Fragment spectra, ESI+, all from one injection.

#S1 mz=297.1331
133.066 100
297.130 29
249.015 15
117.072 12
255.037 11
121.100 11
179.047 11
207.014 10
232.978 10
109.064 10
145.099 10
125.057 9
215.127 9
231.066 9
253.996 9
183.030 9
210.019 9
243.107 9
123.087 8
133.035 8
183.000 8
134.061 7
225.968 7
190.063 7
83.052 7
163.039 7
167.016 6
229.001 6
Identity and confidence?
Neutral losses: C6H8O6 to 121.100. Formula candidates: C15H21O6+ (score 0.08, explains 28%). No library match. Retention 6.9 min.

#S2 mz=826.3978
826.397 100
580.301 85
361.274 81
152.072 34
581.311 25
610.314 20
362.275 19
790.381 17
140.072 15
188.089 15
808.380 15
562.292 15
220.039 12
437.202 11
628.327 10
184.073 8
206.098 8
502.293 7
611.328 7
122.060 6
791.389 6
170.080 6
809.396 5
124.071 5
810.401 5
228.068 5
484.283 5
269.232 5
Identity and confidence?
Neutral losses: 2 H2O to 790.381. Small ions: 152.072 C8H10NO2+, 140.072 C7H10NO2+. No formula scored well. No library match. Retention 7.6 min.

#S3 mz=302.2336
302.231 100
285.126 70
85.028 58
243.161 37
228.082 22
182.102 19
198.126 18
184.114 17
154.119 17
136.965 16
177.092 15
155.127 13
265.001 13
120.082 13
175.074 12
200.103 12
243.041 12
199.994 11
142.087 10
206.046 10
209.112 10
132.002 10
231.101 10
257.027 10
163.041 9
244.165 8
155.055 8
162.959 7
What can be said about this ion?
Neutral losses: C3H9N to 243.161. Small ions: 142.087 C7H12NO2+, 85.028 C4H5O2+. No formula scored well. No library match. Retention 5.7 min.

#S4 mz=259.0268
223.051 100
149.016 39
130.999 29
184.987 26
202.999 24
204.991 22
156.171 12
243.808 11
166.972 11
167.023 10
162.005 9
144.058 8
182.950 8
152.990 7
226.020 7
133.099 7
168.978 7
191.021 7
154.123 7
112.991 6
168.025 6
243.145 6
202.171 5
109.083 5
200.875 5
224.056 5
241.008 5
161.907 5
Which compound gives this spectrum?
Probably not a sample metabolite as such: iron adduct ion, FeC9H15O5+. A better scan would help confirm this. Retention 6.3 min.

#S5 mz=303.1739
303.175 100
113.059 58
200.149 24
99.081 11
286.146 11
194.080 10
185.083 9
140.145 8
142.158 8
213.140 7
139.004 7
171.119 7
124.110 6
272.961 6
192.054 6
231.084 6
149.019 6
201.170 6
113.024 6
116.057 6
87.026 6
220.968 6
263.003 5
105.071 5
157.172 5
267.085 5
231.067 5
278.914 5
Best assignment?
Small ions: 113.024 C5H5O3+, 105.071 C8H9+, 99.081 C6H11O+. No formula scored well. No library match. Retention 6.4 min.

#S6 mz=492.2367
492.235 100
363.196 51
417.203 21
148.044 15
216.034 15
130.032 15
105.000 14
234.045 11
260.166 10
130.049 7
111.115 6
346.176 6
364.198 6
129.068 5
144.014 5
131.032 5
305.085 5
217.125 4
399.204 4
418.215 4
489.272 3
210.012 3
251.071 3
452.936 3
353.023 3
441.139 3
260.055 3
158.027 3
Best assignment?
Neutral losses: C2H5NO2 to 417.203, C5H7NO3 to 363.196. No formula scored well. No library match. Retention 5.8 min.

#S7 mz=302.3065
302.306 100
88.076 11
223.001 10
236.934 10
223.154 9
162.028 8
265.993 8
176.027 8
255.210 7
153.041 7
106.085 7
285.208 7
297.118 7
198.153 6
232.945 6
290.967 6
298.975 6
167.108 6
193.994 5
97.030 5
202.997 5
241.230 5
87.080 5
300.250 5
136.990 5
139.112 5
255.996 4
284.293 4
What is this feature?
Tentative composition C18H40NO2+. Retention 7.4 min.

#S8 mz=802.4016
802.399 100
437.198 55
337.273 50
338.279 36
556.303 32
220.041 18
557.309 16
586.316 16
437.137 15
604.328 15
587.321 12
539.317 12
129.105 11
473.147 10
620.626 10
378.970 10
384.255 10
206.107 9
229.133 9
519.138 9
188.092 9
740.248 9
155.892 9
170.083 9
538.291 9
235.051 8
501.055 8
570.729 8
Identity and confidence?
No formula scored well. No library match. Retention 7.6 min.

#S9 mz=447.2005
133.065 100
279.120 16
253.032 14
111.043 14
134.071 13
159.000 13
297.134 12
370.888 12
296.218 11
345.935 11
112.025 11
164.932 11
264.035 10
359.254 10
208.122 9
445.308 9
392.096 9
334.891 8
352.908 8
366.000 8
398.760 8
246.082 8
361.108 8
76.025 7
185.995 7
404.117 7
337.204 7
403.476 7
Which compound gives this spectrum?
Tentatively Didrovaltrate, CC(=O)OC1CC2C(COC(=O)CC(C)C)=COC(OC(=O)CC(C)C)C2C12CO2 (C22H32O8, [M+Na]+). Retention 6.8 min.
Peaks: 133.065 C9H9O+; 253.032 C9H10NaO7+; 279.120 C13H20NaO5+; 337.204 C19H29O5+
Ranked candidates for C22H32O8 [M+Na]+: Didrovaltrate, CC(=O)OC1CC2C(COC(=O)CC(C)C)=COC(OC(=O)CC(C)C)C2C12CO2: 0.56; other: 0.44

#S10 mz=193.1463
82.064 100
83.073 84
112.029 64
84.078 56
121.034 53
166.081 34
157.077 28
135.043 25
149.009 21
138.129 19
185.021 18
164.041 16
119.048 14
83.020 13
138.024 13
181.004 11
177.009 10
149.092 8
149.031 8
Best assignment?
No formula scored well. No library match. Retention 6.5 min.

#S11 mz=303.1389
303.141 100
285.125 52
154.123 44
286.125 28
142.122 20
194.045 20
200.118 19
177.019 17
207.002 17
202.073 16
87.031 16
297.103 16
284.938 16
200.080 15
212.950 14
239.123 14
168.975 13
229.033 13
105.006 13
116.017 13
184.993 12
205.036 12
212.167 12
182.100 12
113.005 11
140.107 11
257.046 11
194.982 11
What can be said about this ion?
Neutral losses: CH2O2 + H2O to 239.123. No formula scored well. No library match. Retention 5.8 min.

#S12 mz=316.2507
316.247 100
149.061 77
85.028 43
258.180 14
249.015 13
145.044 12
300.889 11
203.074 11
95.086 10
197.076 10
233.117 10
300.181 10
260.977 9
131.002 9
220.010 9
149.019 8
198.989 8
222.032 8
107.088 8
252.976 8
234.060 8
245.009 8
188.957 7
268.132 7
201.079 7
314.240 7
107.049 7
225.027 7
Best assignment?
Tentative composition C17H34NO4+. A better scan would help confirm this. Retention 6.2 min.

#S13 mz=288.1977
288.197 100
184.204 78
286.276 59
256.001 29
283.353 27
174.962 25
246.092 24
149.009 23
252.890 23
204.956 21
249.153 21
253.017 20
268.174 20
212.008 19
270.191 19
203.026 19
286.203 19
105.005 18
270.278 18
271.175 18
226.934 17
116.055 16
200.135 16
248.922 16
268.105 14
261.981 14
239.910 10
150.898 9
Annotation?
Tentative composition C18H26NO2+. The call may need more than this one scan. Retention 7.4 min.

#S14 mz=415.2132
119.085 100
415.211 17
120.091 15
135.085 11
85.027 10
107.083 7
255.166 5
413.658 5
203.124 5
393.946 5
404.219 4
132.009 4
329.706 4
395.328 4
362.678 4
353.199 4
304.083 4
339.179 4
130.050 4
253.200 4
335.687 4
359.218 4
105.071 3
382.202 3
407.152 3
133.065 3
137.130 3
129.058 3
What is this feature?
Tentative composition C24H31O6+. Retention 7.8 min.
Peaks: 119.085 C9H11+; 415.211 C24H31O6+ (precursor)

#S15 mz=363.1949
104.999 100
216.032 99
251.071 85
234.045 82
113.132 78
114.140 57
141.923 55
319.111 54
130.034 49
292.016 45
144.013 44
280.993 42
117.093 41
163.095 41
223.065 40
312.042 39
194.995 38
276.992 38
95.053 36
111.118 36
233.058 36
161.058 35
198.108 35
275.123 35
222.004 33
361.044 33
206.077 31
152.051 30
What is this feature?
Small ions: 152.051 C11H6N+, 113.132 C8H17+. No formula scored well. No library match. Retention 5.8 min.

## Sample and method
Source: Mus musculus
MS platform: Bruker impact HD (Q-TOF)
Preparation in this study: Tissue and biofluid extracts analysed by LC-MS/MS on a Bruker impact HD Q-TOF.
Sample: treatment: poly(I:C) (maternal immune stimulation); material: fetal liver; time: embryonic day 17.5
Project: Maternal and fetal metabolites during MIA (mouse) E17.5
Tags: Microbiome, pregnancy, fetomaternal
